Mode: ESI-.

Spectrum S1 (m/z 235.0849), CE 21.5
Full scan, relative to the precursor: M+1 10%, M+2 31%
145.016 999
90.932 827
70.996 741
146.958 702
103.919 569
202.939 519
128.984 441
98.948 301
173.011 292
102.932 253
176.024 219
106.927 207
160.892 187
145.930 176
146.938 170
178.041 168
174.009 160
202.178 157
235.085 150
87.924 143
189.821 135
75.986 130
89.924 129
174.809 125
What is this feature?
Reads as inorganic or metal-containing ion. A better scan would help confirm this. (p = 0.78). Elutes at 1638 s.

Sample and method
Species: Solanum lycopersicum
MS platform: Thermo Q Exactive Plus Orbitrap
Sample: extract: isopropanol/chloroform/methanol lipid extraction; treatment: hypoxia (48 h waterlogging); material: roots; strain: Moneymaker; method: C30 reversed phase, negative mode
Project: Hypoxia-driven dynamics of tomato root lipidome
